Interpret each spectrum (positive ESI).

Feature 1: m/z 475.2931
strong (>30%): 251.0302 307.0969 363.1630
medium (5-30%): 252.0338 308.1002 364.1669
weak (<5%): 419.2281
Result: Tentative composition C26H35N8O+. Another ion of the same compound would help confirm this. Much of the strong signal is not assigned to this ion. RT 343 s.

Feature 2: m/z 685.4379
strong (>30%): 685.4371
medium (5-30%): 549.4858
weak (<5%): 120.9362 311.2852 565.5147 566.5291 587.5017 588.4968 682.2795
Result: Tentative composition C37H67O7P2+. This scan alone may not settle the call. RT 424 s.

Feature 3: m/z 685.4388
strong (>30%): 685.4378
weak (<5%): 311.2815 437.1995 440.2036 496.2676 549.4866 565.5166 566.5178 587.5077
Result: Tentative composition C42H63NaO4P+. Another ion of the same compound would help confirm this. RT 426 s.

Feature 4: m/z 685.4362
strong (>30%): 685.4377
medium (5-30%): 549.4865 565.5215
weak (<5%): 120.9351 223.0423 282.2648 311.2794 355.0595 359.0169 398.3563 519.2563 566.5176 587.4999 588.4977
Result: Composition C42H63NaO4P+; not identified further. Another ion of the same compound would help confirm this. RT 421 s.

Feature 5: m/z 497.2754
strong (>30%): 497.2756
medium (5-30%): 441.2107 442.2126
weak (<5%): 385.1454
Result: Tentative composition C27H37N4O5+. This scan alone may not settle the call. RT 353 s.

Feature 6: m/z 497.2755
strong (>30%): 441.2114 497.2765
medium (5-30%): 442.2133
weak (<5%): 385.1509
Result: Tentative composition C27H37N4O5+. This scan alone may not settle the call. RT 347 s.

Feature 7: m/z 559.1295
strong (>30%): 559.1299 [C26H25ClN6NaO3S+ precursor]
medium (5-30%): 223.0457 224.0444 [C9H12ClNNaO2+] 225.0411 227.0200 285.9958 301.0482 357.0574
weak (<5%): 268.9814 281.0401 284.9909 [C11H5ClN3NaO3+•] 286.9962 299.0481 300.0486 356.0604 358.0571
Result: Tentative composition C26H25ClN6NaO3S+. This scan alone may not settle the call. RT 374 s.
Chance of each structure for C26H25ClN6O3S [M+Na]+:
N#CCCN(C1CCCC1)S(=O)(=O)c1ccc(Nc2ncc3c(n2)-c2ccc(Cl)cc2NC(=O)C3)cc1 8%
[C-]#[N+]CCN(C1CCCC1)S(=O)(=O)c1ccc(Nc2ncc3c(n2)-c2ccc(Cl)cc2NC(=O)C3)cc1 3%
not listed 89%

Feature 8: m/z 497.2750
strong (>30%): 441.2133 [C22H26N8NaO+ loss of C4H8] 497.2753 [C26H34N8NaO+ precursor]
medium (5-30%): 130.9726 442.2142
weak (<5%): 385.1471
Result: Tentative composition C26H34N8NaO+. This scan alone may not settle the call. RT 339 s.

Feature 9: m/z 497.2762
strong (>30%): 441.2129 [C23H29N4O5+ loss of C4H8] 497.2756 [C27H37N4O5+ precursor]
medium (5-30%): 442.2130
weak (<5%): 235.0293
Result: Tentative composition C27H37N4O5+. This scan alone may not settle the call. RT 349 s.

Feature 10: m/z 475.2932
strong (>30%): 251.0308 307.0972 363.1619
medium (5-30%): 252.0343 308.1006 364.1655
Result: Tentative composition C26H35N8O+. Another ion of the same compound would help confirm this. Much of the strong signal is not assigned to this ion. RT 340 s.

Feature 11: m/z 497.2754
strong (>30%): 497.2765 [C26H34N8NaO+ precursor]
medium (5-30%): 441.2123 [C22H26N8NaO+ loss of C4H8] 442.2115
weak (<5%): 385.1452 386.1490 443.2207
Result: Tentative composition C26H34N8NaO+. This scan alone may not settle the call. RT 340 s.

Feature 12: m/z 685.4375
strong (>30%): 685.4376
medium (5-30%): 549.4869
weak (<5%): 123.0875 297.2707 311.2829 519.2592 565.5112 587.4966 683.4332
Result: Composition C42H63NaO4P+; not identified further. Another ion of the same compound would help confirm this. RT 425 s.

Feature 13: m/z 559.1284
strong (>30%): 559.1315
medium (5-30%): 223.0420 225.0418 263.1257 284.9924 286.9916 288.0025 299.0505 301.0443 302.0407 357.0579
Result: Tentative composition C26H25ClN6NaO3S+. This scan alone may not settle the call. RT 371 s.
Chance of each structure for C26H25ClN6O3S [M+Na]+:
N#CCCN(C1CCCC1)S(=O)(=O)c1ccc(Nc2ncc3c(n2)-c2ccc(Cl)cc2NC(=O)C3)cc1 8%
[C-]#[N+]CCN(C1CCCC1)S(=O)(=O)c1ccc(Nc2ncc3c(n2)-c2ccc(Cl)cc2NC(=O)C3)cc1 3%
not listed 89%

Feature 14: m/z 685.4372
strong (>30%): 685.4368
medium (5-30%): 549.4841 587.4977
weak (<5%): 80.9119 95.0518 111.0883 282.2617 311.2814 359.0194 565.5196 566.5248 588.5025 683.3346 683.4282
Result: Tentative composition C37H67O7P2+. This scan alone may not settle the call. RT 422 s.

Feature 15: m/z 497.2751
strong (>30%): 441.2108 [C22H26N8NaO+ loss of C4H8] 497.2754 [C26H34N8NaO+ precursor]
medium (5-30%): 442.2144
weak (<5%): 309.1067
Result: Tentative composition C26H34N8NaO+. This scan alone may not settle the call. RT 350 s.

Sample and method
Sample origin: Staphylococcus sp.
MS platform: impact HD
Preparation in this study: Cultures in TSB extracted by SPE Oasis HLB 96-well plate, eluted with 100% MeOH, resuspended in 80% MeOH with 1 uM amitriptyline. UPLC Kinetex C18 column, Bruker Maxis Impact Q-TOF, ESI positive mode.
Setting: human skin isolate
Extract: SPE HLB, 100% MeOH elution
Material: culture extract of skin isolate
Medium: TSB
Data set: Human Skin Microbiome Isolates
